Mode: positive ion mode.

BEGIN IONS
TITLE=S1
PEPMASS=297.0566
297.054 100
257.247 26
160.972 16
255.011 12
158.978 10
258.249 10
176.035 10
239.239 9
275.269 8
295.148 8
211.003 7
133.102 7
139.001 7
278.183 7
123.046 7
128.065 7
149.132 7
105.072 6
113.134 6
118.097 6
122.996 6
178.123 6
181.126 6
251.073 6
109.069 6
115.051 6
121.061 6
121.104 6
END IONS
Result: Tentative composition C14H15Cl2N2O+. This scan alone may not settle the call. tR 3.8 min.

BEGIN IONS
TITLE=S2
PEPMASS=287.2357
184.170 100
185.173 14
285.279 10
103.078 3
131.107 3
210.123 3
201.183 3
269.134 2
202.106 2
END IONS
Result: Tentative composition C15H31N2O3+. Likely class: Carboxylic acids and derivatives. tR 3.1 min.
Possible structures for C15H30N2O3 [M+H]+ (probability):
  46% carboxymethyl-dimethyl-[3-(octanoylamino)propyl]azanium, CCCCCCCC(=O)NCCC[N+](C)(C)CC(=O)[O-]
  54% something else

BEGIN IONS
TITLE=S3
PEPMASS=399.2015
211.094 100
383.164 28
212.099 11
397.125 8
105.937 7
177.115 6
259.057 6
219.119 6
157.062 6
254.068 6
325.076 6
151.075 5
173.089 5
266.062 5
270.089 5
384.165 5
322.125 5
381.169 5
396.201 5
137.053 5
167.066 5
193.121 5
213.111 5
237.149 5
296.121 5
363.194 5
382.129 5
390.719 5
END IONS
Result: Tentative composition C18H32NaO8+. Another ion of the same compound would help confirm this. tR 3.0 min.

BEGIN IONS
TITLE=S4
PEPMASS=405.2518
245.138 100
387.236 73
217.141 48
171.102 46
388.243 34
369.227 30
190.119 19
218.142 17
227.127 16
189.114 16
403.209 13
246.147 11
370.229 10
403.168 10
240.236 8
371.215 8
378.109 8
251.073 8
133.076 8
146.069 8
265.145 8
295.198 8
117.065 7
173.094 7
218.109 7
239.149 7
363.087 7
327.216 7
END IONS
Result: Tentative composition C20H37O8+. tR 4.1 min.

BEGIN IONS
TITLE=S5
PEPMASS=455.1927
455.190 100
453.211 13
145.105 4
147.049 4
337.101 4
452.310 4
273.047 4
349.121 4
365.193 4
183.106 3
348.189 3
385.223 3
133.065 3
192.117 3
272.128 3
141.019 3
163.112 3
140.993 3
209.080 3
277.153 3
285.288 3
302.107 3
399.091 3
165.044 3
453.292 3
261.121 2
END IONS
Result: Tentative composition C20H32NaO10+. Another ion of the same compound would help confirm this. tR 4.0 min.

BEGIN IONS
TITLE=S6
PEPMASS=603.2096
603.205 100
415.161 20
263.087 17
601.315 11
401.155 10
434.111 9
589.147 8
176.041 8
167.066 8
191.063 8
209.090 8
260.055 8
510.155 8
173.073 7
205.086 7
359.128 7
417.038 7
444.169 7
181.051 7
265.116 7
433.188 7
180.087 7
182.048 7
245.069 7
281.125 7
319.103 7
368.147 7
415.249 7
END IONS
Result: Tentative composition C28H36NaO13+. This scan alone may not settle the call. tR 3.0 min.

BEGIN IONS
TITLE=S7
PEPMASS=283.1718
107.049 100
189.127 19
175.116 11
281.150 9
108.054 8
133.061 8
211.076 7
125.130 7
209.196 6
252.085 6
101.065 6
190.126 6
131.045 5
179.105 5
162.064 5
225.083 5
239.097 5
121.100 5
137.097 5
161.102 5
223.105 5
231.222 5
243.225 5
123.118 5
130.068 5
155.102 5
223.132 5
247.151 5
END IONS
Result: Tentative composition C19H23O2+. tR 3.5 min.

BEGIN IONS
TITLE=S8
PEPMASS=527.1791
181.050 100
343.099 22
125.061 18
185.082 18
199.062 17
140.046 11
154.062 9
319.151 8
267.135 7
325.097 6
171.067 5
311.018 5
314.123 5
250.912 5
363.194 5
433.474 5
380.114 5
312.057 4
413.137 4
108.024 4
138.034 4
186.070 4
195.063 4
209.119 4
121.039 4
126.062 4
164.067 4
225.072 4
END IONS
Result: Tentative composition C24H31O13+. tR 3.1 min.
Possible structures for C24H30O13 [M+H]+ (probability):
  22% COc1cc(C(=O)OCC2OC(Oc3cc(OC)c(OC)c(OC)c3)C(O)C(O)C2O)cc(OC)c1O
  78% something else

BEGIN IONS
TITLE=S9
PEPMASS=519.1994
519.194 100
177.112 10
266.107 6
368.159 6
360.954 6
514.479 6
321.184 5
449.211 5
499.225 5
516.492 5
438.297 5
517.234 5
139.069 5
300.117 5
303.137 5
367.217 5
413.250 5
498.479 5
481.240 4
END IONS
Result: Tentative composition C23H32N2NaO10+. Another ion of the same compound would help confirm this. tR 3.7 min.

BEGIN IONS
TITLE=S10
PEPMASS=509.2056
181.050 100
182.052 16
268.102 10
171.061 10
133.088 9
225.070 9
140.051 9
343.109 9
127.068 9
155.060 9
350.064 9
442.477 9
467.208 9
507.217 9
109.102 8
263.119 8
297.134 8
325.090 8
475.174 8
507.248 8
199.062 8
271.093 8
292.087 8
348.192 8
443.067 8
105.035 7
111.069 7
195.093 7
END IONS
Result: Tentative composition C25H33O11+. This scan alone may not settle the call. tR 3.2 min.

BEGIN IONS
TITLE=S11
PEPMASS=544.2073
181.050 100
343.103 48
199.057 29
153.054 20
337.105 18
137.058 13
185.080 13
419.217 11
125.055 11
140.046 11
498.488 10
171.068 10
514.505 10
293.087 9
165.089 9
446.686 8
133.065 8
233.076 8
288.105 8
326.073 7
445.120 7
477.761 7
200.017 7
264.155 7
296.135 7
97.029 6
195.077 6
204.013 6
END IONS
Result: Ion C24H34NO13+, likely [M+NH4]+ of C24H30O13; structure open. This scan alone may not settle the call. tR 3.2 min.
Possible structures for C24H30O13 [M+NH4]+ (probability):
  15% COc1cc(C(=O)OCC2OC(Oc3cc(OC)c(OC)c(OC)c3)C(O)C(O)C2O)cc(OC)c1O
  85% something else

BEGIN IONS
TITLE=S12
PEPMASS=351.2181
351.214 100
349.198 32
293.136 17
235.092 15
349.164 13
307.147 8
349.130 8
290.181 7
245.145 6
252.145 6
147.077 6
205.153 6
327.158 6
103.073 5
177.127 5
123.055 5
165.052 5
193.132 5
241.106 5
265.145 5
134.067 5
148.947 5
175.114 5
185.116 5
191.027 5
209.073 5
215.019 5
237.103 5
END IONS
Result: Tentative composition C20H31O5+. This scan alone may not settle the call. tR 3.3 min.

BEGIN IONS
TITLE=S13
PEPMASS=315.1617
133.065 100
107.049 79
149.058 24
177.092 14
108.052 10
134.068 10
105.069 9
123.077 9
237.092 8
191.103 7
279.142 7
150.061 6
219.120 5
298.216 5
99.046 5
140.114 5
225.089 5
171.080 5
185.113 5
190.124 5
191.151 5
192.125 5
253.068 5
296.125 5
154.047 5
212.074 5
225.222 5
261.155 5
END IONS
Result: Tentative composition C19H23O4+. This scan alone may not settle the call. tR 3.1 min.

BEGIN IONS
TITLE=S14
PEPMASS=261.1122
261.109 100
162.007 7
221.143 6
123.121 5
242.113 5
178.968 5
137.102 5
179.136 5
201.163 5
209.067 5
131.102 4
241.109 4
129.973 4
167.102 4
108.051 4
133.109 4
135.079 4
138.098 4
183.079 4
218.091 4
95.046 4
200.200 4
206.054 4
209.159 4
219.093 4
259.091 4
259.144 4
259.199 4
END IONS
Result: Composition C13H18NaO4+; not identified further. Another ion of the same compound would help confirm this. tR 3.8 min.

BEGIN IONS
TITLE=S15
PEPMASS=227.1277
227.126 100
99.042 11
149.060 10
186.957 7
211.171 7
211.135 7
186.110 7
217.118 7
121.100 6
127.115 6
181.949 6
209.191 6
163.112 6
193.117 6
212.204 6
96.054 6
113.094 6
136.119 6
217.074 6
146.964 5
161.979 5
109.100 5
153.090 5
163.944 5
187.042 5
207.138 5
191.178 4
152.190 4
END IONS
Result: Tentative composition C12H19O4+. This spectrum alone may not be enough to confirm it. tR 3.9 min.

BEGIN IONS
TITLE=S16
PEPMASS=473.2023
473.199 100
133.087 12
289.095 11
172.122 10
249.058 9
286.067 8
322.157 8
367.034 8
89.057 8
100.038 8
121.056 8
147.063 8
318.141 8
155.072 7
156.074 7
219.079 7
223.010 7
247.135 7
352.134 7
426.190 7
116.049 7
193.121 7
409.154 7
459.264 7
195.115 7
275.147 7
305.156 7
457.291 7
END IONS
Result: Ion C20H34NaO11+, likely [M+Na]+ of C20H34O11; structure open. Likely class: Carboxylic acids and derivatives. Another ion of the same compound would help confirm this. tR 3.4 min.

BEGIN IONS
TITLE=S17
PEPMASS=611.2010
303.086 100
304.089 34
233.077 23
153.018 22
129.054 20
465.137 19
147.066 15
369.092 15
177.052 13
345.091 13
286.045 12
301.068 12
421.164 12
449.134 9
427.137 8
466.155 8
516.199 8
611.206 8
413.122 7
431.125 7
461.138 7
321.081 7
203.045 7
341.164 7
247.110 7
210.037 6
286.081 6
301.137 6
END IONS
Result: Likely Hesperidin, COc1ccc(C2CC(=O)c3c(O)cc(OC4OC(COC5OC(C)C(O)C(O)C5O)C(O)C(O)C4O)cc3O2)cc1O or a close isomer (C28H34O15, [M+H]+). Likely class: Flavonoids. tR 3.0 min.
Possible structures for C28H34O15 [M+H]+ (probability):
  36% Hesperidin, COc1ccc(C2CC(=O)c3c(O)cc(OC4OC(COC5OC(C)C(O)C(O)C5O)C(O)C(O)C4O)cc3O2)cc1O
  5% Clematin, COc1cc(C2CC(=O)c3c(O)cc(OC4OC(COC5OC(C)C(O)C(O)C5O)C(O)C(O)C4O)cc3O2)ccc1O
  3% COc1cc(O)cc(C2CC(=O)c3c(O)cc(OC4OC(CO)C(O)C(O)C4OC4OC(C)C(O)C(O)C4O)cc3O2)c1
  3% COc1ccc(C2CC(=O)c3c(O)cc(OC4OC(C)C(O)C(O)C4OC4OC(CO)C(O)C(O)C4O)cc3O2)cc1O
  53% something else

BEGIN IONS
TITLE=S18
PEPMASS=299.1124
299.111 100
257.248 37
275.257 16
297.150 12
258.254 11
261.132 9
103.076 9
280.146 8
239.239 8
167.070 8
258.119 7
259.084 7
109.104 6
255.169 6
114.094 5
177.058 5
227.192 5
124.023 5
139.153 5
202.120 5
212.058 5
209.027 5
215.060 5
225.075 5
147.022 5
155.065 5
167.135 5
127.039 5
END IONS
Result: Tentative composition C12H20NaO7+. Another ion of the same compound would help confirm this. tR 3.7 min.

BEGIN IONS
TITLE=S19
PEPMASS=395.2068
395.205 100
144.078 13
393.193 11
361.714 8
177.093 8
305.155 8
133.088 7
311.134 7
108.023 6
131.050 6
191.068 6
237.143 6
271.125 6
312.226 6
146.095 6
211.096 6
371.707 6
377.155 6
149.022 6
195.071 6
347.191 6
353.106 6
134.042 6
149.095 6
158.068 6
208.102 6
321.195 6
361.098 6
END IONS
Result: Tentative composition C19H32NaO7+. Another ion of the same compound would help confirm this. tR 3.1 min.

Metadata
Organism: Homo sapiens
Acquired on: maXis
Study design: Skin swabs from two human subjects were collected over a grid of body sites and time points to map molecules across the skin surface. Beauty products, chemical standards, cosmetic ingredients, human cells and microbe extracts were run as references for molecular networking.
Material: skin swab
Study: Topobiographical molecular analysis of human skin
